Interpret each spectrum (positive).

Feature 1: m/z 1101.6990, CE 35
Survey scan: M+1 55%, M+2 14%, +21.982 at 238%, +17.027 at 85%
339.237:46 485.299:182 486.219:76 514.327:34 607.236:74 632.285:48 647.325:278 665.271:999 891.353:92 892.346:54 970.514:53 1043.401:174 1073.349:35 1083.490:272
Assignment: Tentatively Aureobasidin A, CCC(C)C1NC(=O)C2CCCN2C(=O)C(Cc2ccccc2)N(C)C(=O)C(Cc2ccccc2)NC(=O)C(C(C)C)N(C)C(=O)C(C(C)CC)OC(=O)C(C(C)(C)O)N(C)C(=O)C(CC(C)C)NC(=O)C(C(C)C)N(C)C1=O or a related isomer (C60H92N8O11, [M+H]+). A better scan would help confirm this. Estimated probability 0.52. Observed at 46.3 min.
Structure candidates for C60H92N8O11 [M+H]+, most likely first: Aureobasidin A, CCC(C)C1NC(=O)C2CCCN2C(=O)C(Cc2ccccc2)N(C)C(=O)C(Cc2ccccc2)NC(=O)C(C(C)C)N(C)C(=O)C(C(C)CC)OC(=O)C(C(C)(C)O)N(C)C(=O)C(CC(C)C)NC(=O)C(C(C)C)N(C)C1=O: 52%; CCC(C)C1OC(=O)C(C(C)(C)O)N(C)C(=O)C(CC(C)C)NC(=O)C(C(C)C)N(C)C(=O)C(CC(C)C)NC(=O)C2CCCN2C(=O)C(Cc2ccccc2)N(C)C(=O)C(Cc2ccccc2)NC(=O)C(C(C)C)N(C)C1=O: 6%; other: 42%

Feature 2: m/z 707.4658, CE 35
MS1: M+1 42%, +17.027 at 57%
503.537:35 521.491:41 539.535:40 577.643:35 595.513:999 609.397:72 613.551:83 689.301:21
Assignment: Ion formula probably C38H69NaO8P+. Another ion of the same compound would help confirm this. Some main peaks are unassigned, so the spectrum may be mixed. Observed at 46.3 min.

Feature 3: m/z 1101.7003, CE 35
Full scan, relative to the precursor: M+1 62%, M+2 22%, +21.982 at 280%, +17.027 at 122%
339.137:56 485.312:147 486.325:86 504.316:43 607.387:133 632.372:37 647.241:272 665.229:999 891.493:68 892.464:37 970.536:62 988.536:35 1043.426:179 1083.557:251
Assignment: Tentatively Aureobasidin A, CCC(C)C1NC(=O)C2CCCN2C(=O)C(Cc2ccccc2)N(C)C(=O)C(Cc2ccccc2)NC(=O)C(C(C)C)N(C)C(=O)C(C(C)CC)OC(=O)C(C(C)(C)O)N(C)C(=O)C(CC(C)C)NC(=O)C(C(C)C)N(C)C1=O or a related isomer (C60H92N8O11, [M+H]+). Estimated probability 0.56. Observed at 46.3 min.
Structure candidates for C60H92N8O11 [M+H]+, most likely first: Aureobasidin A, CCC(C)C1NC(=O)C2CCCN2C(=O)C(Cc2ccccc2)N(C)C(=O)C(Cc2ccccc2)NC(=O)C(C(C)C)N(C)C(=O)C(C(C)CC)OC(=O)C(C(C)(C)O)N(C)C(=O)C(CC(C)C)NC(=O)C(C(C)C)N(C)C1=O: 56%; other: 44%
Fragment ions: m/z 665.229 C30H33N8O10+

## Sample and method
Species named by the depositors: Brassica oleracea var. capitata
Mass spectrometer: LTQ-FT (Thermo Fisher Scientific)
Run details: tissue: leaf; cultivar: Satsuki Jouou; organism: Brassica oleracea var. capitata
Title: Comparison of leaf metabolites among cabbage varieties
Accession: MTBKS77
